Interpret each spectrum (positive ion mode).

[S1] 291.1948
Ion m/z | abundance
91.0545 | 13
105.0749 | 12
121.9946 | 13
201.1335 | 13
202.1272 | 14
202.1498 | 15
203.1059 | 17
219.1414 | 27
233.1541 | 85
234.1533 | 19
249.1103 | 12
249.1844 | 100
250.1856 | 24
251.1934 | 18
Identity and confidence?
Ion formula C18H27O3+; adduct and structure open. Much of the strong signal is not assigned to this ion. RT = 393 s

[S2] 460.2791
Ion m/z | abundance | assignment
120.9627 | 9 | 
145.9987 | 22 | C2H6NNaO3P+
176.9939 | 41 | 
177.9948 | 12 | 
195.0018 | 7 | C3H9NaO6P+
209.1023 | 10 | 
252.9531 | 8 | 
399.2252 | 19 | C19H37NaO5P+
417.1151 | 10 | 
417.2390 | 100 | C19H39NaO6P+
418.2369 | 25 | 
419.2387 | 10 | 
437.1905 | 7 | 
460.2738 | 9 | 
Which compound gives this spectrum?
Ion C21H44NNaO6P+, likely [M+Na]+ of C21H44NO6P; structure open. RT = 412 s

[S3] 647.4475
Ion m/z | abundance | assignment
335.2171 | 100 | C18H32NaO4+
336.2206 | 29 | 
337.0975 | 12 | 
337.2216 | 5 | 
338.1064 | 10 | 
403.3036 | 4 | C22H43O6+
Which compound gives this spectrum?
Tentative composition C36H64NaO8+. RT = 519 s

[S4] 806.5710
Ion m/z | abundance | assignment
146.9831 | 12 | C4H4O4P+
184.0729 | 100 | C5H15NO4P+
185.0750 | 10 | 
185.0977 | 8 | 
325.0694 | 8 | 
361.2700 | 8 | 
619.5621 | 8 | C40H75O4+
623.4965 | 9 | 
740.5659 | 9 | 
747.4930 | 11 | C43H72O8P+
749.5143 | 9 | C43H74O8P+
750.5091 | 10 | C42H73NO8P+
804.4746 | 9 | 
806.5728 | 19 | precursor
Identity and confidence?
Probably PC 38:6, C46H80NO8P, as [M+H]+. RT = 562 s

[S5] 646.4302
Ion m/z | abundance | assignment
205.0856 | 21 | C12H13O3+
223.0969 | 100 | C12H15O4+
234.1466 | 24 | 
241.1030 | 20 | 
280.1534 | 41 | C15H22NO4+
282.1572 | 20 | 
283.1218 | 21 | C17H17NO3+•
320.1487 | 20 | C17H22NO5+
473.2748 | 24 | C27H39NO6+•
474.2849 | 18 | C27H40NO6+
534.3016 | 20 | 
586.4093 | 33 | C35H56NO6+
644.4128 | 44 | 
646.4285 | 74 | precursor
Annotation?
Tentative composition C37H60NO8+. RT = 575 s

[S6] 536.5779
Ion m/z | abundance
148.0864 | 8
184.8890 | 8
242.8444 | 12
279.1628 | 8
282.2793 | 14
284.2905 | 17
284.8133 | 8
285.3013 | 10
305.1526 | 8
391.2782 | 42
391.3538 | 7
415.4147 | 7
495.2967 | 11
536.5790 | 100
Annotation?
Tentative composition C36H74NO+. This scan alone may not settle the call. RT = 588 s

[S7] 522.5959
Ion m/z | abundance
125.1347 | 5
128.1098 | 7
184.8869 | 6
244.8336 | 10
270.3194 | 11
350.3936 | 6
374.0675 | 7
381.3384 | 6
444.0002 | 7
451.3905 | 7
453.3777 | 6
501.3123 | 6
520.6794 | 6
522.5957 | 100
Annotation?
Tentative composition C36H76N+. RT = 589 s

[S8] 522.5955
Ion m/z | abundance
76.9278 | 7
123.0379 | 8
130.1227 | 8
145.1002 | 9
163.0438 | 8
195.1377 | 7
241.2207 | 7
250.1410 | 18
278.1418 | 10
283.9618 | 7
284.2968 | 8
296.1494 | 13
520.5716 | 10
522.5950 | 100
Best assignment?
Tentative composition C36H76N+. RT = 607 s

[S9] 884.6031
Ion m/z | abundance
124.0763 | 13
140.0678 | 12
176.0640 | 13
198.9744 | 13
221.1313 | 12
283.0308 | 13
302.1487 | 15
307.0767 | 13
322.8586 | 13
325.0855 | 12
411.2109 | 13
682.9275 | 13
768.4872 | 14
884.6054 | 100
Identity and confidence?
Ion formula C46H87NNaO13+; adduct and structure open. This ion alone may not settle the call. RT = 625 s

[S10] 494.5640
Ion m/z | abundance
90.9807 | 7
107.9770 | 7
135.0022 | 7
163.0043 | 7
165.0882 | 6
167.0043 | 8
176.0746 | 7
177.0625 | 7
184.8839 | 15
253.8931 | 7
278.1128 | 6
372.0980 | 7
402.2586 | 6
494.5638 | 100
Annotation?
Tentative composition C34H72N+. This scan alone may not settle the call. RT = 656 s

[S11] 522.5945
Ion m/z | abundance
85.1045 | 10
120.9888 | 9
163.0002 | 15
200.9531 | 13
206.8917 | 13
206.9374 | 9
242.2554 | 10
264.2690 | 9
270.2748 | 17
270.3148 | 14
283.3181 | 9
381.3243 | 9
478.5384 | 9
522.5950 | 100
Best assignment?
Tentative composition C36H76N+. This scan alone may not settle the call. RT = 677 s

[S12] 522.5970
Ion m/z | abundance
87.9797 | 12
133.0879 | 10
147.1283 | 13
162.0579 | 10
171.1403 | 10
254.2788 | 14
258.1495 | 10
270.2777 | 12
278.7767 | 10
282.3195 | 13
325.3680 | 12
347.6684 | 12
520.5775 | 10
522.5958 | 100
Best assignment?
Tentative composition C36H76N+. RT = 687 s

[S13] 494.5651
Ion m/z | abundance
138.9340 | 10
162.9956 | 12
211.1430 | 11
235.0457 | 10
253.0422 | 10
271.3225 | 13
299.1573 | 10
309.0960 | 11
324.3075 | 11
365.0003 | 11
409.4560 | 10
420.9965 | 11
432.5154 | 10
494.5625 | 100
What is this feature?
Tentative composition C34H72N+. RT = 687 s

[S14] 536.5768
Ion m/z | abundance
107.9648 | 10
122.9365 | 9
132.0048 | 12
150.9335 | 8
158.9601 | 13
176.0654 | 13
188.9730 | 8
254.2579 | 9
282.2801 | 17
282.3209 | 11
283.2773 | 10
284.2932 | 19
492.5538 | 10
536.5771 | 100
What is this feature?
Tentative composition C36H74NO+. This scan alone may not settle the call. RT = 696 s

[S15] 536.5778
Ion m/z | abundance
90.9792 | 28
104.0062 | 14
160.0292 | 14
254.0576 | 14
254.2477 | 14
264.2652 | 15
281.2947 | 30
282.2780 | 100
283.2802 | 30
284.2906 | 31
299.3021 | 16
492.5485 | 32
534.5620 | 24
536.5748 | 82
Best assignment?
Tentative composition C36H74NO+. This scan alone may not settle the call. Much of the strong signal is not assigned to this ion. RT = 743 s

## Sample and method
Organism: Homo sapiens
Mass spectrometer: maXis
Study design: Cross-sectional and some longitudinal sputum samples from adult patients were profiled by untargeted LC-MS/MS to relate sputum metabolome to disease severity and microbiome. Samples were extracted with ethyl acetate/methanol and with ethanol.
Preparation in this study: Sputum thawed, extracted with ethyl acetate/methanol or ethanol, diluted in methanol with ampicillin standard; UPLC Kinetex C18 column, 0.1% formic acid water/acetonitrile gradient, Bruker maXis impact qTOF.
Method: C18 reversed-phase, positive ESI, maXis qTOF
Material: sputum
Project: Cross Sectional CF Sputum Samples
